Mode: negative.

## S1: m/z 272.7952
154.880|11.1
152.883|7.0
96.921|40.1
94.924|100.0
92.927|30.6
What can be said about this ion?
Reads as inorganic or metal-containing ion. (p = 0.80). Eluted at 0.2 min. Collision energy 32.5.

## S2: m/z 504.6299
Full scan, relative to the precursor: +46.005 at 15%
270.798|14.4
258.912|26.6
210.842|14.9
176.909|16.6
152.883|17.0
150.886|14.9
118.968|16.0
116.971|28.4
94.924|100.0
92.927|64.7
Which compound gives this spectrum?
Reads as inorganic or metal-containing ion. (p = 0.80). Eluted at 0.2 min. Collision energy 32.5.

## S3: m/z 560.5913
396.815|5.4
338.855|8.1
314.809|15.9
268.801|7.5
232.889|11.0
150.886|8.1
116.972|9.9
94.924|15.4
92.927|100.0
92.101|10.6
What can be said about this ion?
Reads as inorganic or metal-containing ion. (p = 0.80) The spectrum may be mixed. Eluted at 0.2 min. Collision energy 32.5.

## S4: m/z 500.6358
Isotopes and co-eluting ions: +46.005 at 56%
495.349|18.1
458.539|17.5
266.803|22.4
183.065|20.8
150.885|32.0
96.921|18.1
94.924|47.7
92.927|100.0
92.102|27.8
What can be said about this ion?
Reads as inorganic or metal-containing ion. (p = 0.65). Eluted at 0.3 min. Collision energy 32.5.

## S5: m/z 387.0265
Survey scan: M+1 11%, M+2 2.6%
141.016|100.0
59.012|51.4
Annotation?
Reads as salt cluster ion (C10H15O10Na4-). (p = 0.86). Eluted at 0.3 min. Collision energy 32.5.

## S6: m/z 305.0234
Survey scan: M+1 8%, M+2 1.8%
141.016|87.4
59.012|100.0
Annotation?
Reads as salt cluster ion (C8H12O8Na3-). (p = 0.97). Eluted at 0.3 min. Collision energy 32.5.

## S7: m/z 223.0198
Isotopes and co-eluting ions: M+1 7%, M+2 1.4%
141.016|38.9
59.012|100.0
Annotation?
Reads as salt cluster ion (C6H9O6Na2-). (p = 0.97). Eluted at 0.3 min. Collision energy 32.5.

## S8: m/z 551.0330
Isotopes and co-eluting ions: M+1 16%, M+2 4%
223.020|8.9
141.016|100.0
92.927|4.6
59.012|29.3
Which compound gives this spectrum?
Reads as salt cluster ion (C14H21O14Na6-). (p = 0.94). Eluted at 0.3 min. Collision energy 32.5.

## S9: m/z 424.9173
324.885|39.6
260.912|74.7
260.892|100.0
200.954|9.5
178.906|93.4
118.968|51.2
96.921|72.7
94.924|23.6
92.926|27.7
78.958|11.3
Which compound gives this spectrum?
Reads as inorganic or metal-containing ion. (p = 0.80) The spectrum may be mixed. Eluted at 0.3 min. Collision energy 32.5.

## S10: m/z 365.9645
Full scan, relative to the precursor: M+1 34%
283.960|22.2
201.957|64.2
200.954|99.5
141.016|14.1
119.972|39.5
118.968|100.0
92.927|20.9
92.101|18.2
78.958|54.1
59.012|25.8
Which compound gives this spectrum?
Reads as inorganic or metal-containing ion. (p = 0.80). Eluted at 0.3 min. Collision energy 32.5.

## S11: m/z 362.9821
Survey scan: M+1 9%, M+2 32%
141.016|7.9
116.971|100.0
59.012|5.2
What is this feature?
Reads as salt cluster ion (C8H12O8ClNa4-). (p = 0.97). Eluted at 0.3 min. Collision energy 32.5.

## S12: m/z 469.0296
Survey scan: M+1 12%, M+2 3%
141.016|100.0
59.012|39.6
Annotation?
Reads as salt cluster ion (C12H18O12Na5-). (p = 0.92). Eluted at 0.3 min. Collision energy 32.5.

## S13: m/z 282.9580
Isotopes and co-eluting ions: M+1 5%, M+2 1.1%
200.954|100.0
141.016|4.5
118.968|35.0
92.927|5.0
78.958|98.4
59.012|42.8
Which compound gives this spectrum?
Reads as inorganic or metal-containing ion. (p = 0.80). Eluted at 0.3 min. Collision energy 32.5.

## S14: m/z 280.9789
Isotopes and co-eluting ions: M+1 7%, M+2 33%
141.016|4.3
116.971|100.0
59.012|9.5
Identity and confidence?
Reads as salt cluster ion (C6H9O6ClNa3-). (p = 0.95). Eluted at 0.3 min. Collision energy 32.5.

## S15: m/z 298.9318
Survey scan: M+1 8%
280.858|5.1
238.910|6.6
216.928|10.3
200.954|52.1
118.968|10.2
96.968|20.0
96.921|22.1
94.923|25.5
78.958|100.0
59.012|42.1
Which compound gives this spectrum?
Reads as inorganic or metal-containing ion. (p = 0.80). Eluted at 0.3 min. Collision energy 32.5.

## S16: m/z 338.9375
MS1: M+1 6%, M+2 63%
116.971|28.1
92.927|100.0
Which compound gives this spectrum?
Reads as inorganic or metal-containing ion. A better scan would help confirm this. (p = 0.78). Eluted at 0.3 min. Collision energy 32.5.

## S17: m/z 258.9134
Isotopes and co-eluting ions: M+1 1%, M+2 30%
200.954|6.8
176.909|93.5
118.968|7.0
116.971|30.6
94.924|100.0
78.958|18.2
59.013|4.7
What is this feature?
Reads as inorganic or metal-containing ion. (p = 0.80). Eluted at 0.3 min. Collision energy 32.5.

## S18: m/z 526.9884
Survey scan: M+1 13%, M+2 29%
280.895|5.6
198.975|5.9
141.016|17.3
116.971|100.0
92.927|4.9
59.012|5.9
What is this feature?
Reads as inorganic or metal-containing ion. (p = 0.80). Eluted at 0.3 min. Collision energy 32.5.

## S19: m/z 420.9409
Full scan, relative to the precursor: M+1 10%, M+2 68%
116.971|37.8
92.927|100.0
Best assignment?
Reads as inorganic or metal-containing ion. (p = 0.80). Eluted at 0.3 min. Collision energy 32.5.

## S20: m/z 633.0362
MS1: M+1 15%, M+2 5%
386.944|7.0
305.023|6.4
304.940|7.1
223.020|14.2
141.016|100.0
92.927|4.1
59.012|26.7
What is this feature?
Reads as salt cluster ion (C16H24O16Na7-). (p = 0.83). Eluted at 0.3 min. Collision energy 32.5.

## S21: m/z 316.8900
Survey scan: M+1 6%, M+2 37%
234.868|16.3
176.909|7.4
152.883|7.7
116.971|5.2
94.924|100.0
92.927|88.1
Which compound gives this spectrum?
Reads as inorganic or metal-containing ion. (p = 0.80). Eluted at 0.3 min. Collision energy 32.5.

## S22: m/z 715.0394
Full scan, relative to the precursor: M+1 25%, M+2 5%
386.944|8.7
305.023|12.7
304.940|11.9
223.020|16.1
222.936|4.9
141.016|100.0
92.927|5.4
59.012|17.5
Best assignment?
Reads as salt cluster ion (C18H27O18Na8-). (p = 0.56). Eluted at 0.3 min. Collision energy 32.5.

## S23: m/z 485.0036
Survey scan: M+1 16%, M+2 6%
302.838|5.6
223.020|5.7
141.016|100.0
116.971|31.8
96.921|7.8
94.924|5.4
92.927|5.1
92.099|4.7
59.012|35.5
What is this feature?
Reads as salt cluster ion (C12H18O12Na4K-). (p = 0.81). Eluted at 0.3 min. Collision energy 32.5.

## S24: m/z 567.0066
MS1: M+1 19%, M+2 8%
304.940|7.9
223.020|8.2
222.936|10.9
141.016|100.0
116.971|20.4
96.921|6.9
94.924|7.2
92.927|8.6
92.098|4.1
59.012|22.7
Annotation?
Reads as salt cluster ion (C12H21O16PNa5-). (p = 0.54). Eluted at 0.3 min. Collision energy 32.5.

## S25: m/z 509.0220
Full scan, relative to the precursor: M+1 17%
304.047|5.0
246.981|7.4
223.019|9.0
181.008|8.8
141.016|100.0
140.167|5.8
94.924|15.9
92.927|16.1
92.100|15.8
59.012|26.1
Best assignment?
Reads as salt cluster ion (C12H19O13Na6-). (p = 0.65). Eluted at 0.3 min. Collision energy 32.5.

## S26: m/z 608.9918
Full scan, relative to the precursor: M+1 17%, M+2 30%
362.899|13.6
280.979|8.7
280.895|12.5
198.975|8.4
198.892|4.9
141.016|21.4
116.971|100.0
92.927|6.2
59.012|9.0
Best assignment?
Reads as inorganic or metal-containing ion. (p = 0.80). Eluted at 0.3 min. Collision energy 32.5.

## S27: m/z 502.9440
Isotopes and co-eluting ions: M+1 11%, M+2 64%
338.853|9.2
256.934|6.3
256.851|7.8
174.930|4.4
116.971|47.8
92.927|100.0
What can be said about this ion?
Reads as inorganic or metal-containing ion. (p = 0.80). Eluted at 0.3 min. Collision energy 32.5.

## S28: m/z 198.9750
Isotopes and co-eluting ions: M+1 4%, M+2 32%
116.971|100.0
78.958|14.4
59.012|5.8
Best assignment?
Reads as inorganic or metal-containing ion. (p = 0.80). Eluted at 0.3 min. Collision energy 32.5.

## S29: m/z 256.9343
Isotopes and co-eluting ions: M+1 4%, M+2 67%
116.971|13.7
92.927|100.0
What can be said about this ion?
Reads as inorganic or metal-containing ion. (p = 0.80). Eluted at 0.3 min. Collision energy 32.5.

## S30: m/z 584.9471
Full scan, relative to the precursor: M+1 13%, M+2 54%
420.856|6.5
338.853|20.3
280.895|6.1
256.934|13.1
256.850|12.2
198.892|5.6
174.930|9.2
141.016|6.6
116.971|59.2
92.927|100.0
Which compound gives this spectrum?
Reads as inorganic or metal-containing ion. (p = 0.80). Eluted at 0.3 min. Collision energy 32.5.

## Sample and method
Sample origin: Homo sapiens
Mass spectrometer: Thermo Q Exactive Orbitrap
Preparation in this study: Frozen cell pellets extracted with cold methanol (2 million cells/mL), vortexed 30 min at 4 C, centrifuged. Reversed-phase C18 UHPLC on Q Exactive Orbitrap, positive and negative ion modes, full MS 125-1500 m/z plus top 10 MS2.
Sample: material: melanoma cells; method: negative ion mode, C18 reversed phase; extract: methanol; strain: A375; chromatography: Reversed phase; Phenomenex Kinetex C18 (30 x 2.1mm,1.7 um)
Dataset: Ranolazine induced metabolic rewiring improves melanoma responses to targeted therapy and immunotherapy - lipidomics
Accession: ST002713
